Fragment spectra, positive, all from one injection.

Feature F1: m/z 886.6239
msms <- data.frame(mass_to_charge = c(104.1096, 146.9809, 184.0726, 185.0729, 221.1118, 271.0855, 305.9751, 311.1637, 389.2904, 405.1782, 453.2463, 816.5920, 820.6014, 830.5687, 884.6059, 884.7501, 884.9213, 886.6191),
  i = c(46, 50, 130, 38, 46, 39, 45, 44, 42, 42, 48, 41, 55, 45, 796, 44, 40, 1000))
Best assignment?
Tentative composition C46H89NNaO13+. This ion alone may not settle the call. Retention time: 733 s.

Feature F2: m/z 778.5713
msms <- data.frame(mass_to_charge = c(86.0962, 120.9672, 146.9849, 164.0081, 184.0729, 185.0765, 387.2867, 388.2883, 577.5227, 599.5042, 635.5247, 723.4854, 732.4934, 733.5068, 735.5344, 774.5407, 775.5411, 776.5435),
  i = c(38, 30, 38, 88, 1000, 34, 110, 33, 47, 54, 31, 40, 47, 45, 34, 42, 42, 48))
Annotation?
Tentative composition C45H81NO7P+. Retention time: 733 s.
Peak assignments: 387.2867 C25H39O3+

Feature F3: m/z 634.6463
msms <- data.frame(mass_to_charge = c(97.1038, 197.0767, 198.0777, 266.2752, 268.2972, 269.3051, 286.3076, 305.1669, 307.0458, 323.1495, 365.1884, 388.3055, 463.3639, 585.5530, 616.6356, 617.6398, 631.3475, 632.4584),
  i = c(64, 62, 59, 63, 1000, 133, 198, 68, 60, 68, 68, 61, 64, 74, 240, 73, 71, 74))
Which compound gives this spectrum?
The ion is C42H84NO2+. Retention time: 734 s.

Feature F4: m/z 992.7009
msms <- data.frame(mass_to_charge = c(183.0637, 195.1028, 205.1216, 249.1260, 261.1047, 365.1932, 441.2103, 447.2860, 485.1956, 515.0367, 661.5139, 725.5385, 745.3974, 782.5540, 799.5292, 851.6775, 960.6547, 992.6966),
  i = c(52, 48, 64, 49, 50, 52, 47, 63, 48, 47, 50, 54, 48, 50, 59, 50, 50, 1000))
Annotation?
Tentatively the lipid Hex2Cer 42:3;O2 (C54H99NO13, [M+Na]+). This ion alone may not settle the call. (p = 0.65). Retention time: 737 s.
Peak assignments: 183.0637 C9H11O4+; 195.1028 C14H13N+•; 205.1216 C13H17O2+; 249.1260 C18H17O+; 725.5385 C38H77O12+; 782.5540 C44H78O11+•; 851.6775 C47H95O12+; 992.6966 C54H99NNaO13+ (precursor)

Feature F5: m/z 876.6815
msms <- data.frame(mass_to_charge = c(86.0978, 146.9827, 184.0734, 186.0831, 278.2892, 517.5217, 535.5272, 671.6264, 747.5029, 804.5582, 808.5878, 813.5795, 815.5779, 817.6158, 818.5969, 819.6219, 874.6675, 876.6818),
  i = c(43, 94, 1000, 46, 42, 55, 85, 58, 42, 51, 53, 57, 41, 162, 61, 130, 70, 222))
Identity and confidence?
Likely the lipid PC O-44:6 (C52H94NO7P, [M+H]+). (p = 0.75). Retention time: 753 s.
Peak assignments: 819.6219 C49H88O7P+; 876.6818 C52H95NO7P+ (precursor)

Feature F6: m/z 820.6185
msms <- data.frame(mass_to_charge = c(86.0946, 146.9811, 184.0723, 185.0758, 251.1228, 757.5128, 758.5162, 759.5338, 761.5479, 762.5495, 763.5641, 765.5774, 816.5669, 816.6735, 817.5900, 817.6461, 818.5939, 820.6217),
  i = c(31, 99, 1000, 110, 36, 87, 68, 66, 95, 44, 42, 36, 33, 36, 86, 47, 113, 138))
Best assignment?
Likely the lipid PC O-40:6 (C48H86NO7P, [M+H]+). This scan alone may not settle the call. (p = 0.80). Retention time: 756 s.
Peak assignments: 761.5479 C45H78O7P+; 820.6217 C48H87NO7P+ (precursor)

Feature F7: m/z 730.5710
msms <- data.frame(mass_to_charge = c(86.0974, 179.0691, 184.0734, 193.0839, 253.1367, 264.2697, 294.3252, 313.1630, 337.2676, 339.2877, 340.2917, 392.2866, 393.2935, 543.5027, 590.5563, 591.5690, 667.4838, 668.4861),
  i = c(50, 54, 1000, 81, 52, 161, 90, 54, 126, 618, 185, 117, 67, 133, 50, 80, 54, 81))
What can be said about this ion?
Tentative composition C41H81NO7P+. Likely class: Glycerophospholipids. This scan alone may not settle the call. (p = 0.90). Retention time: 758 s.
Peak assignments: 179.0691 C10H11O3+; 339.2877 C21H39O3+; 591.5690 C39H75O3+

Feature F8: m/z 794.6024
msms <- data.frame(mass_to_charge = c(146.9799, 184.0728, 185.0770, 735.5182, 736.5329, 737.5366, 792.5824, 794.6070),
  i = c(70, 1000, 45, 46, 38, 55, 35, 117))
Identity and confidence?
Tentatively the lipid PC O-38:5 (C46H84NO7P, [M+H]+). This scan alone may not settle the call. (p = 0.69). Retention time: 759 s.

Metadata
Organism or sample type: Homo sapiens
MS platform: maXis
Study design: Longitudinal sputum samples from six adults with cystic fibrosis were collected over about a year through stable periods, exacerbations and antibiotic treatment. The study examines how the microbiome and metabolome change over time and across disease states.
Clinical group: cystic fibrosis
Extract: ethyl acetate and methanol
Method: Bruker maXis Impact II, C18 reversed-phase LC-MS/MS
Material: sputum
Project: Longitudinal CF Sputum Samples
Tags: Cystic Fibrosis
